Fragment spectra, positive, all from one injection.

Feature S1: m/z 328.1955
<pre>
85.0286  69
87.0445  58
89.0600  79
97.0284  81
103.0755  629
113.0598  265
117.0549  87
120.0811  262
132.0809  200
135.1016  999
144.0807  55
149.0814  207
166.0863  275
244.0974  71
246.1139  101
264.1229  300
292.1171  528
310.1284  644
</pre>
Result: By mass alone: 135.1016 C6H15O3+, 120.0811 C8H10N+, 117.0549 C5H9O3+, 113.0598 C6H9O2+, 103.0755 C5H11O2+, 97.0284 C5H5O2+, 89.0600 C4H9O2+, 87.0445 C4H7O2+, 85.0286 C4H5O2+. Observed at 37 s.

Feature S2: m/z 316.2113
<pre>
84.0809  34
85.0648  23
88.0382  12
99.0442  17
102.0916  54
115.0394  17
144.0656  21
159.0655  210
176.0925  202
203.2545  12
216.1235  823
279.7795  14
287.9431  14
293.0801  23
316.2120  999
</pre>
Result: Tentatively COC(=O)CCC(=O)OCCN1C(C)(C)CC(O)CC1(C)C (C16H29NO5, [M+H]+). Observed at 86 s.
Annotated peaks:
316.2120 precursor
216.1235 C10H18NO4+
176.0925 C7H14NO4+
159.0655 C7H11O4+
102.0916 C5H12NO+
84.0809 C5H10N+
Candidates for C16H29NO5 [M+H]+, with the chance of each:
COC(=O)CCC(=O)OCCN1C(C)(C)CC(O)CC1(C)C (0.65)
C=C(CC(=O)OC)OOCCN1C(C)(C)CC(O)CC1(C)C (0.06)
COC(=O)CCC(=O)OCCN1C(C)(C)CCC(O)C1(C)C (0.03)
none of these (0.26)

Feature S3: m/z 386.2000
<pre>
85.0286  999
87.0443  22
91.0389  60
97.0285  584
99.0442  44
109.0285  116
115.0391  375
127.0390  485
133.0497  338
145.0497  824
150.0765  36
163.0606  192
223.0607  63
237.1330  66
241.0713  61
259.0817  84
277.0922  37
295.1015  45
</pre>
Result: Tentative formulas, best first: C19H32NO5S+, score 0.69. Under C19H32NO5S+: fragments: 223.0607 C11H11O5+, 163.0606 C6H11O5+, 145.0497 C6H9O4+, 133.0497 C5H9O4+, 127.0390 C6H7O3+, 115.0391 C5H7O3+, 109.0285 C6H5O2+, 99.0442 C5H7O2+, 97.0285 C5H5O2+, 91.0389 C3H7O3+, 85.0286 C4H5O2+. Observed at 92 s.

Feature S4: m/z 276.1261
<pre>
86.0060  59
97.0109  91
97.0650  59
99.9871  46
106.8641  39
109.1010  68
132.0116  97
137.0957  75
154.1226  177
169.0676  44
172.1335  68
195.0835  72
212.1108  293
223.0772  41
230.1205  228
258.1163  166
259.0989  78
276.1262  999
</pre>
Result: Tentatively 2-(7-carboxyheptyl)-1,3-thiazolidine-4-carboxylic acid, O=C(O)CCCCCCCC1NC(C(=O)O)CS1 (C12H21NO4S, [M+H]+). Likely class: Carboxylic acids and derivatives. Observed at 141 s.
Annotated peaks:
276.1262 precursor
258.1163 C12H20NO3S+
230.1205 C11H20NO2S+
212.1108 C11H18NOS+
195.0835 C11H15OS+
172.1335 C9H18NO2+
169.0676 C9H13OS+
154.1226 C9H16NO+
137.0957 C9H13O+
132.0116 C4H6NO2S+
109.1010 C8H13+
97.0650 C6H9O+
97.0109 C5H5S+
86.0060 C3H4NS+
Candidates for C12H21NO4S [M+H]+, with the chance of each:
2-(7-carboxyheptyl)-1,3-thiazolidine-4-carboxylic acid, O=C(O)CCCCCCCC1NC(C(=O)O)CS1 (0.52)
none of these (0.48)

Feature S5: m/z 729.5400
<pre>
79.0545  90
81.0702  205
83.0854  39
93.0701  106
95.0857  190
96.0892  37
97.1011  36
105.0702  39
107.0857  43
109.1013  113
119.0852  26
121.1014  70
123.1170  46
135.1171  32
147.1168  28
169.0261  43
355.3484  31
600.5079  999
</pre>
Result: By mass alone: 121.1014 C9H13+, 109.1013 C8H13+, 95.0857 C7H11+, 93.0701 C7H9+, 81.0702 C6H9+, 79.0545 C6H7+. Observed at 351 s.

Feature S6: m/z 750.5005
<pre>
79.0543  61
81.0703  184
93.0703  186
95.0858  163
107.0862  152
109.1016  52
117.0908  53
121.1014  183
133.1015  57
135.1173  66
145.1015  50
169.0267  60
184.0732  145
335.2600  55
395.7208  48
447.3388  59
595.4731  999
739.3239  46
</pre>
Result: By mass alone: 145.1015 C11H13+, 135.1173 C10H15+, 133.1015 C10H13+, 121.1014 C9H13+, 117.0908 C6H13O2+, 109.1016 C8H13+, 107.0862 C8H11+, 95.0858 C7H11+, 93.0703 C7H9+, 81.0703 C6H9+, 79.0543 C6H7+. Observed at 375 s.

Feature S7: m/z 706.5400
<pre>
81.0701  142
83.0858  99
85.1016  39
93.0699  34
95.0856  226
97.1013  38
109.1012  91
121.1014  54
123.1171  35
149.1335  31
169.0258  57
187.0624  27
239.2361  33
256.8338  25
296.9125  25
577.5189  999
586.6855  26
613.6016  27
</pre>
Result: Likely formula C38H73O8P ([M+NH4]+, ion C38H77NO8P+). Observed at 383 s.
Annotated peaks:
577.5189 C37H69O4+
169.0258 C4H10O5P+
121.1014 C9H13+
109.1012 C8H13+
95.0856 C7H11+
83.0858 C6H11+
81.0701 C6H9+
Candidates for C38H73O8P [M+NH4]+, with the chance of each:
CCCCCCCCC=CCCCCCCCC(=O)OC(COC(=O)CCCCCCCCCCCCCCC)COP(=O)(O)OC (0.30)
CCCCCCCCCC=CCCCCCCCC(=O)OC(COC(=O)CCCCCCCCCCCCCC)COP(=O)(O)OC (0.04)
CCCCCCCC=CCCCCCCCC(=O)OC(COC(=O)CCCCCCCCCCCCCCCC)COP(=O)(O)OC (0.03)
CCCCCCCCC=CCCCCCCCCCC(=O)OC(COC(=O)CCCCCCCCCCCCC)COP(=O)(O)OC (0.03)
CCCCCCCCC=CCCCCCCCC(=O)OCC(COP(=O)(O)OC)OC(=O)CCCCCCCCCCCCCCC (in silico) (0.03)
none of these (0.57)

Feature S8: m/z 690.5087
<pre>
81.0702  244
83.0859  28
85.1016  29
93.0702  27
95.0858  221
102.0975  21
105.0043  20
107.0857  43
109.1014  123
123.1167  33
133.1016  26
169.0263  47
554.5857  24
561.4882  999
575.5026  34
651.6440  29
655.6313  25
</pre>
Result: Likely formula C37H69O8P ([M+NH4]+, ion C37H73NO8P+). Likely class: Glycerophospholipids. Observed at 383 s.
Annotated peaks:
561.4882 C36H65O4+
169.0263 C4H10O5P+
109.1014 C8H13+
107.0857 C8H11+
95.0858 C7H11+
81.0702 C6H9+
Candidates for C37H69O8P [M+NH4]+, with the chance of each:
CCCCCC=CCC=CCCCCCCCC(=O)OC(COC(=O)CCCCCCCCCCCCCC)COP(=O)(O)OC (0.30)
CCCCCC=CCC=CCCCCCCCCCC(=O)OC(COC(=O)CCCCCCCCCCCC)COP(=O)(O)OC (0.05)
CCCC=CCC=CCCCCCCCC(=O)OC(COC(=O)CCCCCCCCCCCCCCCC)COP(=O)(O)OC (0.04)
CCCCCC=CCC=CCCCCCCCC(=O)OCC(COP(=O)(O)OC)OC(=O)CCCCCCCCCCCCCC (in silico) (0.03)
none of these (0.58)

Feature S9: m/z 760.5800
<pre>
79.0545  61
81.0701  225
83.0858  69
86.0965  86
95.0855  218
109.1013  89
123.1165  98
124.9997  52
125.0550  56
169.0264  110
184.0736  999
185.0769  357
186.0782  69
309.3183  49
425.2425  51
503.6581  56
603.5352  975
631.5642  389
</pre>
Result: By mass alone: 123.1165 C9H15+, 109.1013 C8H13+, 95.0855 C7H11+, 86.0965 C5H12N+, 83.0858 C6H11+, 81.0701 C6H9+, 79.0545 C6H7+. Observed at 423 s.

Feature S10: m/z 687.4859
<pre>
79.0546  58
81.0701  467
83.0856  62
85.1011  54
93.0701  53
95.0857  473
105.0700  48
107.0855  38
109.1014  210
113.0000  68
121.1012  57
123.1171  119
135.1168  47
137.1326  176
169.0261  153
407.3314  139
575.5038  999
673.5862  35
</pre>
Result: By mass alone: 137.1326 C10H17+, 123.1171 C9H15+, 121.1012 C9H13+, 109.1014 C8H13+, 95.0857 C7H11+, 93.0701 C7H9+, 85.1011 C6H13+, 83.0856 C6H11+, 81.0701 C6H9+, 79.0546 C6H7+. Tentative formulas, best first: C41H67O8+, score 0.29. Observed at 449 s.

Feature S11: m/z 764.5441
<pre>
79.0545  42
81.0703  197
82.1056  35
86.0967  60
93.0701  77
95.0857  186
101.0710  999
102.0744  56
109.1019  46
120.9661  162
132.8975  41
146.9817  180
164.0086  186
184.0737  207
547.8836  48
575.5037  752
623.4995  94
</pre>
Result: By mass alone: 101.0710 C4H9N2O+, 95.0857 C7H11+, 93.0701 C7H9+, 86.0967 C5H12N+, 81.0703 C6H9+. Observed at 462 s.

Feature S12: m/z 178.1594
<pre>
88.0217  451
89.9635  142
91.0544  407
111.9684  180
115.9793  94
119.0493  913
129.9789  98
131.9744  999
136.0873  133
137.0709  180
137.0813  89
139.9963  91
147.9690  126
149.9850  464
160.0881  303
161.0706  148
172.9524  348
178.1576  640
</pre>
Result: By mass alone: 91.0544 C7H7+. Observed at 466 s.

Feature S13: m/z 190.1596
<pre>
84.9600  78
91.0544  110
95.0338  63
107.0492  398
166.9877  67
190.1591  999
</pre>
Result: By mass alone: 91.0544 C7H7+. Observed at 520 s.

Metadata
Species: Cucumis melo
Instrument: Q Exactive
Preparation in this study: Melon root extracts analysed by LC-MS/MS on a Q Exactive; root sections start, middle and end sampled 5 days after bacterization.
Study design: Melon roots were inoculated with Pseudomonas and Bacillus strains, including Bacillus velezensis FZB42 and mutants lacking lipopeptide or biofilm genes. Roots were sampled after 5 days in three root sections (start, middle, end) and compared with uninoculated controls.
Material: root, middle section
Time: 5 days
Treatment: uninoculated control
Dataset: bacterized roots
